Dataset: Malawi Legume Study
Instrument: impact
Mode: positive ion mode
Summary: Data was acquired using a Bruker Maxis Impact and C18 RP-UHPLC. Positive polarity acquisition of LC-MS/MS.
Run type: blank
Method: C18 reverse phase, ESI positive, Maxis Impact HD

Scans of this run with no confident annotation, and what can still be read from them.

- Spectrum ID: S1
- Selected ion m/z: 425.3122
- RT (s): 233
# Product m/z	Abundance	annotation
117.091	100	C6H13O2+
175.132	56	C9H19O3+
425.316	30	precursor
233.173	19
115.076	14	C6H11O2+
309.229	9	C15H33O6+
234.182	8
362.051	6
251.185	6	C12H27O5+
193.144	5	C9H21O4+
361.040	5
401.084	5
241.127	5	C9H21O7+
177.137	5
369.264	4
152.995	4
313.223	4
341.235	4
END
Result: Tentatively PPG (7), CC(O)COC(C)COC(C)COC(C)COC(C)COC(C)COC(C)CO (C21H44O8, [M+H]+). Class: Organooxygen compounds. (p = 0.63).
Chance of each structure for C21H44O8 [M+H]+: PPG (7), CC(O)COC(C)COC(C)COC(C)COC(C)COC(C)COC(C)CO 0.63; CC(O)COCC(C)OCC(C)OCC(C)OCC(C)OCC(C)OCC(C)O 0.07; OCCCOCCCOCCCOCCCOCCCOCCCOCCCO 0.06; not listed 0.24

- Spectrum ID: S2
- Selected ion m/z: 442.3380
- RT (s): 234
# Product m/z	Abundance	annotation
425.311	100	C21H45O8+ (loss of NH3)
117.091	88	C6H13O2+
233.176	38	C12H25O4+
426.311	27
175.131	25
442.336	16	precursor
118.093	7
251.182	7
291.214	6
252.185	4
426.238	4
END
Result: Ion formula probably C21H48NO8+. This ion alone may not settle the call. (p = 0.68)

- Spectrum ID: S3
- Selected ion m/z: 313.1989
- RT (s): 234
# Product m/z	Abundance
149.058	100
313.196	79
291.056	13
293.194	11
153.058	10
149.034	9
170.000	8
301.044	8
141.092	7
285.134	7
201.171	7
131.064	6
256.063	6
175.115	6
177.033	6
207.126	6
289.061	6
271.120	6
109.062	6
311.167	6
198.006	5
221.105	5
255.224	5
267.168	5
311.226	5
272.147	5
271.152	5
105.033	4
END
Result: Losses from the precursor: HF to 293.194.

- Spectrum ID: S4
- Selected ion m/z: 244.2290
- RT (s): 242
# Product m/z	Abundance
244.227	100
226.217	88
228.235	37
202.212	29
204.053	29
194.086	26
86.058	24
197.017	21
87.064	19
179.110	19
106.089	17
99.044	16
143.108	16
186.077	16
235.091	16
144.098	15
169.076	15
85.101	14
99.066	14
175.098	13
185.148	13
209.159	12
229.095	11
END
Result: Composition C14H30NO2+; not identified further. This scan alone may not settle the call.

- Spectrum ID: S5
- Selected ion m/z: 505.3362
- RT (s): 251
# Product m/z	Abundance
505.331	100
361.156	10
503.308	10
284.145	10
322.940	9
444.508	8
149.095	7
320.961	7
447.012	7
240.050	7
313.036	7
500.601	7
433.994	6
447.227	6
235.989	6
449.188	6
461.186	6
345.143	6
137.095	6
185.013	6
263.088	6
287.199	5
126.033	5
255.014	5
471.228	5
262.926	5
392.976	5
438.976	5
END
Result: Composition C24H50NaO9+; not identified further. This ion alone may not settle the call.

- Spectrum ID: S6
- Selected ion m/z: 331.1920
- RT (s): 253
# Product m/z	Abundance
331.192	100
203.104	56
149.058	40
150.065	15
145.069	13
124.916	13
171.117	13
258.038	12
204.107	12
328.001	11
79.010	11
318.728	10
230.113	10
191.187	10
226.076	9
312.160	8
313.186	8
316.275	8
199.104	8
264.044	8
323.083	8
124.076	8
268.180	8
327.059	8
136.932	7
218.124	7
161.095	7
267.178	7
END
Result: Ion formula probably C20H27O4+. This scan alone may not settle the call. Much of the strong signal is not assigned to this ion.

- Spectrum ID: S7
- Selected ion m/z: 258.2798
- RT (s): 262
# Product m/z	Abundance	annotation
240.269	100	C16H34N+ (loss of H2O)
258.280	85	precursor
241.277	29
106.085	18
83.085	15	C6H11+
123.078	13
147.121	12
212.056	11
216.979	11
191.027	10
206.089	9
177.093	9
254.166	9
245.000	8
185.097	7
234.062	7
223.158	7
95.087	6	C7H11+
230.103	6
144.087	5
163.144	5
221.959	5
223.128	5
END
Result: C16H36NO+; most likely C16H35NO as [M+H]+. No structure assigned. (p = 0.78)

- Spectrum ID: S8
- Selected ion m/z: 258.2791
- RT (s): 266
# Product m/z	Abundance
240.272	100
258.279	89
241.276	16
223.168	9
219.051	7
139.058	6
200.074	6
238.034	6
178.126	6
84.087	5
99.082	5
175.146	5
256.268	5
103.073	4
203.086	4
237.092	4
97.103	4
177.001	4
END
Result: Ion formula probably C16H36NO+.
